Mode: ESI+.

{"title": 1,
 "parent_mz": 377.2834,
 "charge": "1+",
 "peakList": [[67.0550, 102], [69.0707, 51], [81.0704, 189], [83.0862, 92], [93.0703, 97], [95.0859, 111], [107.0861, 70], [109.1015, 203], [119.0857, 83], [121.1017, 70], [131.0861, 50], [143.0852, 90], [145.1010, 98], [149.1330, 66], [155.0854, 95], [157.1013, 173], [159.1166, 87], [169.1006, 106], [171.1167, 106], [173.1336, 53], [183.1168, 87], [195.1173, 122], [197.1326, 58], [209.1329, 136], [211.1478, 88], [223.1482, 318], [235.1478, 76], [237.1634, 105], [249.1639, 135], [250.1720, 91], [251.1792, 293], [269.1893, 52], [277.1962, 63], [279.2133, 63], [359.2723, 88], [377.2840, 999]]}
C27H37O+; most likely C27H40O3 as [M+H-2H2O]+. No structure assigned. Class: Steroids and steroid derivatives. Retention 204 s.
Peaks: 67.0550 C5H7+ | 69.0707 C5H9+ | 81.0704 C6H9+ | 83.0862 C6H11+ | 93.0703 C7H9+ | 95.0859 C7H11+ | 107.0861 C8H11+ | 109.1015 C8H13+ | 119.0857 C9H11+ | 121.1017 C9H13+ | 131.0861 C10H11+ | 143.0852 C11H11+ | 145.1010 C11H13+ | 149.1330 C11H17+ | 155.0854 C12H11+ | 157.1013 C12H13+ | 159.1166 C12H15+ | 169.1006 C13H13+ | 171.1167 C13H15+ | 173.1336 C13H17+ | 183.1168 C14H15+ | 195.1173 C15H15+ | 197.1326 C15H17+ | 209.1329 C16H17+ | 211.1478 C16H19+ | 223.1482 C17H19+ | 235.1478 C18H19+ | 237.1634 C18H21+ | 249.1639 C19H21+ | 250.1720 C19H22+• | 251.1792 C19H23+ | 277.1962 C21H25+ | 377.2840 C27H37O+ (precursor)
Chance of each structure for C27H40O3 [M+H-2H2O]+: Calcipotriol, C=C1C(=CC=C2CCCC3(C)C2CCC3C(C)C=CC(O)C2CC2)CC(O)CC1O 37% | CC(C=CC(O)C1CC1)C1CCC2C3=CC=C4CC(O)CC(O)C4(C)C3CCC21C 16% | none of these 47%

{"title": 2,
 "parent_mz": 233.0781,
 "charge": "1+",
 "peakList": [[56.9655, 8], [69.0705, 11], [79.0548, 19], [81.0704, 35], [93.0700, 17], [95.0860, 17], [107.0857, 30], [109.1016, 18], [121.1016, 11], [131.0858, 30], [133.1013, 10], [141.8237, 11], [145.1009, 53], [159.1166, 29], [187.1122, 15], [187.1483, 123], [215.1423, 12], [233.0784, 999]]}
C11H14NaO4+; most likely C11H14O4 as [M+Na]+. No structure assigned. Retention 204 s.
Peaks: 69.0705 C5H9+ | 79.0548 C6H7+ | 81.0704 C6H9+ | 93.0700 C7H9+ | 95.0860 C7H11+ | 107.0857 C8H11+ | 109.1016 C8H13+ | 121.1016 C9H13+ | 131.0858 C10H11+ | 233.0784 C11H14NaO4+ (precursor)
Chance of each structure for C11H14O4 [M+Na]+: COc1ccc(CCC(=O)O)cc1OC 13% | none of these 87%

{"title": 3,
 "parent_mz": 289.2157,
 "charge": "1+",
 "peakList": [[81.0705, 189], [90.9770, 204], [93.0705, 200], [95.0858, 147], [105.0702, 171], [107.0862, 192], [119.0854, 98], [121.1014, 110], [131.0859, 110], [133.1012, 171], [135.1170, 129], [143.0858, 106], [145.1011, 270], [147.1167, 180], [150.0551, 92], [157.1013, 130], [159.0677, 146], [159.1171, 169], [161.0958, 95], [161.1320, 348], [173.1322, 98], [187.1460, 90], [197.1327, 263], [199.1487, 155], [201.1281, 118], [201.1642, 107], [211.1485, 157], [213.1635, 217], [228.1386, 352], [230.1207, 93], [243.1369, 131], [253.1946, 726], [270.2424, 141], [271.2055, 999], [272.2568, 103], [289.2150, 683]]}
Mass differences fit H2O to 271.2055, 2 H2O to 253.1946. Small ions: 173.1322 C13H17+, 159.1171 C12H15+, 157.1013 C12H13+, 147.1167 C11H15+, 145.1011 C11H13+, 143.0858 C11H11+, 135.1170 C10H15+, 133.1012 C10H13+, 131.0859 C10H11+, 121.1014 C9H13+, 119.0854 C9H11+, 107.0862 C8H11+, 105.0702 C8H9+, 95.0858 C7H11+, 93.0705 C7H9+, 81.0705 C6H9+. No confident formula. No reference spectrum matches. Retention 208 s.

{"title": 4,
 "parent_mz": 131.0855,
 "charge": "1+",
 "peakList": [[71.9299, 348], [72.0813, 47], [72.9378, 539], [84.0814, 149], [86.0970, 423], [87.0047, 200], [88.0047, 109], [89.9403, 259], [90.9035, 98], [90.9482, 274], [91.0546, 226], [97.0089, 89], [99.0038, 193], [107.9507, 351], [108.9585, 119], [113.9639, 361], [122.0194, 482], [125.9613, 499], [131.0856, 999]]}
Small ions: 91.0546 C7H7+. No confident formula. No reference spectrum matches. Retention 209 s.

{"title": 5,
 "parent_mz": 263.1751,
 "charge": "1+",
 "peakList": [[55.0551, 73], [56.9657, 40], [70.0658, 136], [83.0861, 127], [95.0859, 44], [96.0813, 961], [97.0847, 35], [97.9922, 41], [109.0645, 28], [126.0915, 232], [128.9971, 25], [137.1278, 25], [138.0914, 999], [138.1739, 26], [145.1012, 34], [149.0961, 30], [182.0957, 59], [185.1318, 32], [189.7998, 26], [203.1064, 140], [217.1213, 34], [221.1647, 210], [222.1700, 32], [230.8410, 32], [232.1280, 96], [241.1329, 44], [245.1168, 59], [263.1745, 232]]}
Ion formula probably C15H23N2O2+. Retention 209 s.
Peaks: 55.0551 C4H7+ | 70.0658 C4H8N+ | 83.0861 C6H11+ | 95.0859 C7H11+ | 96.0813 C6H10N+ | 126.0915 C7H12NO+ | 138.0914 C8H12NO+ | 203.1064 C13H15O2+ loss of C2H8N2 | 221.1647 C13H21N2O+ loss of C2H2O | 263.1745 C15H23N2O2+ (precursor)

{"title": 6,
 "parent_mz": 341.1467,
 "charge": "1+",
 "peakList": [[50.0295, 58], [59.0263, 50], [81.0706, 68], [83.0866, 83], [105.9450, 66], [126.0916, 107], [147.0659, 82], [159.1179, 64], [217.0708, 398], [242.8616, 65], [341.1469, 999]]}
Ion formula probably C17H22N2NaO4+. A better scan would help confirm this. Retention 211 s.
Peaks: 81.0706 C6H9+ | 83.0866 C6H11+ | 126.0916 C7H12NO+ | 147.0659 C6H11O4+ | 159.1179 C12H15+ | 217.0708 C10H12NNaO3+• | 341.1469 C17H22N2NaO4+ (precursor)

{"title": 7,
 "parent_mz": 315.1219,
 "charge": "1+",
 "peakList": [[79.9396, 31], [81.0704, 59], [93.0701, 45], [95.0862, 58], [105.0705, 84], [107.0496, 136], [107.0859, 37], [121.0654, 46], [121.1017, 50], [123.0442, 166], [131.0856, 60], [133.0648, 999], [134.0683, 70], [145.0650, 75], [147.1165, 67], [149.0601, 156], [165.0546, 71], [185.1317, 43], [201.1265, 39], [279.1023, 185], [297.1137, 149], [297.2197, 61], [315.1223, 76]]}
[M+H]+ of C18H18O5; a weak lead is 6-Hydroxyenterolactone, O=C1OCC(Cc2cccc(O)c2)C1Cc1cc(O)ccc1O or something close to it. Class: Furanoid lignans. Retention 215 s.
Peaks: 81.0704 C6H9+ | 93.0701 C7H9+ | 95.0862 C7H11+ | 105.0705 C8H9+ | 107.0496 C7H7O+ | 121.0654 C8H9O+ | 121.1017 C9H13+ | 123.0442 C7H7O2+ | 131.0856 C10H11+ | 133.0648 C9H9O+ | 145.0650 C10H9O+ | 147.1165 C11H15+ | 149.0601 C9H9O2+ | 165.0546 C9H9O3+ | 279.1023 C18H15O3+ loss of 2 H2O | 297.1137 C18H17O4+ loss of H2O | 315.1223 C18H19O5+ (precursor)
Chance of each structure for C18H18O5 [M+H]+: 5-Hydroxyenterolactone, O=C1OCC(Cc2cccc(O)c2)C1Cc1cc(O)cc(O)c1 26% | 4'-Hydroxyenterolactone, O=C1OCC(Cc2ccc(O)c(O)c2)C1Cc1cccc(O)c1 10% | 4-Hydroxyenterolactone, O=C1OCC(Cc2cccc(O)c2)C1Cc1ccc(O)c(O)c1 8% | 6'-Hydroxyenterolactone, O=C1OCC(Cc2cc(O)ccc2O)C1Cc1cccc(O)c1 4% | 6-Hydroxyenterolactone, O=C1OCC(Cc2cccc(O)c2)C1Cc1cc(O)ccc1O 4% | none of these 48%

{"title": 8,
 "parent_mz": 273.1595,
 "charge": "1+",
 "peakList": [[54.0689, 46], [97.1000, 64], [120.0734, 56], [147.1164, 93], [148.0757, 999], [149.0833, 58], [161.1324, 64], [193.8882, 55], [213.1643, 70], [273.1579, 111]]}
Ion formula probably C16H21N2O2+. Retention 217 s.
Peaks: 147.1164 C11H15+ | 148.0757 C9H10NO+ | 161.1324 C12H17+ | 273.1579 C16H21N2O2+ (precursor)

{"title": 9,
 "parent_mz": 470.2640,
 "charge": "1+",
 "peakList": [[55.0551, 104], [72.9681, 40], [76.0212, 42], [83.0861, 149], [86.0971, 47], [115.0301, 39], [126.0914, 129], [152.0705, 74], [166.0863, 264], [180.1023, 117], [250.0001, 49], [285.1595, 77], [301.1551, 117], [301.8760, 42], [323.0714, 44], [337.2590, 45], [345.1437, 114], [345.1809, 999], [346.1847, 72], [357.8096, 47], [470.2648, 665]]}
Ion formula probably C26H36N3O5+. Possibly formed in the source. Retention 218 s.
Peaks: 55.0551 C4H7+ | 83.0861 C6H11+ | 86.0971 C5H12N+ | 126.0914 C7H12NO+ | 152.0705 C8H10NO2+ | 166.0863 C9H12NO2+ | 180.1023 C10H14NO2+ | 285.1595 C17H21N2O2+ | 301.1551 C17H21N2O3+ | 345.1809 C19H25N2O4+ | 470.2648 C26H36N3O5+ (precursor)

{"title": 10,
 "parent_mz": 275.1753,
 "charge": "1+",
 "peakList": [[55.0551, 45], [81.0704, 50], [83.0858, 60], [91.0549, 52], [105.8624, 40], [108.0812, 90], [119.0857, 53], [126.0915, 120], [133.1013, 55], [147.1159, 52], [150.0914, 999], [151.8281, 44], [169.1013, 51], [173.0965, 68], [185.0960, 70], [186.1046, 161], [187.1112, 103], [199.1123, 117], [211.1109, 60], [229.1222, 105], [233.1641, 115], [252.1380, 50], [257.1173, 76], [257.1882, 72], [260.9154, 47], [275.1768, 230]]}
Ion formula probably C16H23N2O2+. A better scan would help confirm this. Retention 220 s.
Peaks: 55.0551 C4H7+ | 81.0704 C6H9+ | 83.0858 C6H11+ | 91.0549 C7H7+ | 108.0812 C7H10N+ | 119.0857 C9H11+ | 126.0915 C7H12NO+ | 133.1013 C10H13+ | 150.0914 C9H12NO+ | 169.1013 C13H13+ | 173.0965 C12H13O+ | 185.0960 C13H13O+ loss of C3H10N2O | 186.1046 C13H14O+• | 187.1112 C13H15O+ loss of C3H8N2O | 199.1123 C14H15O+ loss of C2H8N2O | 229.1222 C15H17O2+ loss of CH6N2 | 275.1768 C16H23N2O2+ (precursor)

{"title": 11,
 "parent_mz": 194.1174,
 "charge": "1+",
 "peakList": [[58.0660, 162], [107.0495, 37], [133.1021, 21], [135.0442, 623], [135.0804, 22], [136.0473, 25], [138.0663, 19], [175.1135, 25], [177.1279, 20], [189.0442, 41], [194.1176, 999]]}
[M]+ of C11H16NO2; best candidate, uncertain: (4-carboxyphenyl)methyl-trimethylazanium, C[N+](C)(C)Cc1ccc(C(=O)O)cc1. Retention 223 s.
Peaks: 58.0660 C3H8N+ | 107.0495 C7H7O+ loss of C4H9NO | 135.0442 C8H7O2+ loss of C3H9N | 194.1176 C11H16NO2+ (precursor)
Chance of each structure for C11H16NO2 [M]+: (4-carboxyphenyl)methyl-trimethylazanium, C[N+](C)(C)Cc1ccc(C(=O)O)cc1 57% | (3-carboxyphenyl)methyl-trimethylazanium, C[N+](C)(C)Cc1cccc(C(=O)O)c1 6% | none of these 37%

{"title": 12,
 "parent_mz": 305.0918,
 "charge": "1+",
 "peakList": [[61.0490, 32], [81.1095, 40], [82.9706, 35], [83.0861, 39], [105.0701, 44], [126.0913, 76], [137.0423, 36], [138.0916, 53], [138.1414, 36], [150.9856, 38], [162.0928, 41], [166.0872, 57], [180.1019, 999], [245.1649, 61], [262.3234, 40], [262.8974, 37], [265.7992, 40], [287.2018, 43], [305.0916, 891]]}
Small ions: 166.0872 C9H12NO2+, 138.0916 C8H12NO+, 126.0913 C7H12NO+. No confident formula. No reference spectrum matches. Retention 223 s.

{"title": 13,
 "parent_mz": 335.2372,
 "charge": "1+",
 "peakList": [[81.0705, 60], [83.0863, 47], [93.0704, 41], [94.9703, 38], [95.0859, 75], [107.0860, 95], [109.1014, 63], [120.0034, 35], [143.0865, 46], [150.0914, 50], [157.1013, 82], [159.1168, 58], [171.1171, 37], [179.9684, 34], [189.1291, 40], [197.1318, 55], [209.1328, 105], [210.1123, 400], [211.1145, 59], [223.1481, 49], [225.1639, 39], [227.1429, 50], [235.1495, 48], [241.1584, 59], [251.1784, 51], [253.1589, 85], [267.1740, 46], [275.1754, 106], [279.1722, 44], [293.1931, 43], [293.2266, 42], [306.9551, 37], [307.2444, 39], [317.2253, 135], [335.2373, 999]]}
Ion formula probably C24H31O+. A better scan would help confirm this. Retention 225 s.
Peaks: 81.0705 C6H9+ | 83.0863 C6H11+ | 93.0704 C7H9+ | 95.0859 C7H11+ | 107.0860 C8H11+ | 109.1014 C8H13+ | 143.0865 C11H11+ | 157.1013 C12H13+ | 159.1168 C12H15+ | 171.1171 C13H15+ | 209.1328 C16H17+ | 223.1481 C17H19+ | 225.1639 C17H21+ | 227.1429 C16H19O+ | 235.1495 C18H19+ | 241.1584 C17H21O+ loss of C7H10 | 253.1589 C18H21O+ loss of C6H10 | 267.1740 C19H23O+ loss of C5H8 | 293.2266 C22H29+ loss of C2H2O | 335.2373 C24H31O+ (precursor)

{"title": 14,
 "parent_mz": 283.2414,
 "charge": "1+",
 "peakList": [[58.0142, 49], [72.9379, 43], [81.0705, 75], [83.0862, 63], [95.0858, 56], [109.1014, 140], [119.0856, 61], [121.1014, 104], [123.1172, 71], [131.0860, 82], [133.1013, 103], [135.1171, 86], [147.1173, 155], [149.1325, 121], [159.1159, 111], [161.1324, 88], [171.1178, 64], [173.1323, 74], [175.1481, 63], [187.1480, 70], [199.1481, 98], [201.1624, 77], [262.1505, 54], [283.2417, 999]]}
Ion formula probably C21H31+. Retention 226 s.
Peaks: 81.0705 C6H9+ | 83.0862 C6H11+ | 95.0858 C7H11+ | 109.1014 C8H13+ | 119.0856 C9H11+ | 121.1014 C9H13+ | 123.1172 C9H15+ | 131.0860 C10H11+ | 133.1013 C10H13+ | 135.1171 C10H15+ | 147.1173 C11H15+ | 149.1325 C11H17+ | 161.1324 C12H17+ | 171.1178 C13H15+ | 173.1323 C13H17+ | 175.1481 C13H19+ | 187.1480 C14H19+ loss of C7H12 | 199.1481 C15H19+ loss of C6H12 | 283.2417 C21H31+ (precursor)
Chance of each structure for C21H30 [M+H]+: C=CC1CCC2C3CCC4=C(CCC(=C)C4)C3CCC12C 13% | C=C1CCC2=C(C1)CC(C)C1C2CCC2(C)C(=C)CCC12 6% | C=C1CCC(C)CC1=CC=C1CCCC2(C)C(=C)CCC12 5% | CC=C1C=C(C=C(C)C=CC2=C(C)CCCC2(C)C)CC1 3% | none of these 73%

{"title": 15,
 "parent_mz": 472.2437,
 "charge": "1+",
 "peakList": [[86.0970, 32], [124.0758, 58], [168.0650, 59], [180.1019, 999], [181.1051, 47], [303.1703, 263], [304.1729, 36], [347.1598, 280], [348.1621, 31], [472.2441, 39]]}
Ion formula probably C25H34N3O6+. Another ion of the same compound would help confirm this. Retention 226 s.
Peaks: 124.0758 C7H10NO+ | 168.0650 C8H10NO3+ | 180.1019 C10H14NO2+ | 303.1703 C17H23N2O3+ | 347.1598 C18H23N2O5+ | 472.2441 C25H34N3O6+ (precursor)

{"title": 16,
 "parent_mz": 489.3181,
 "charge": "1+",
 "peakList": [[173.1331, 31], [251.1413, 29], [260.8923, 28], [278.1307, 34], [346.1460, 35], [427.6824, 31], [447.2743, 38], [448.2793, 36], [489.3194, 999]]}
Ion formula probably C27H46NaO6+. Retention 227 s.
Peaks: 173.1331 C13H17+ | 447.2743 C24H40NaO6+ loss of C3H6 | 448.2793 C24H41NaO6+• | 489.3194 C27H46NaO6+ (precursor)

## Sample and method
Species: Rattus norvegicus
MS platform: Q Exactive
Study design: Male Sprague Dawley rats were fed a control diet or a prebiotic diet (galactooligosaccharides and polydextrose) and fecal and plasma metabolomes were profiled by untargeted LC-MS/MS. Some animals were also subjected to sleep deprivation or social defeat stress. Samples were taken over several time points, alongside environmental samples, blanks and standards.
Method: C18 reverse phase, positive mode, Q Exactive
Sleep: ad libitum
Time: time point 3
Strain: Sprague Dawley
Latitude and longitude as deposited: 42.06 N, 87.67 W
Treatment: control diet
Material: feces
Extract: methanol-water methanol-water (1:1)
Data set: ONR Primary - Stool and Plasma
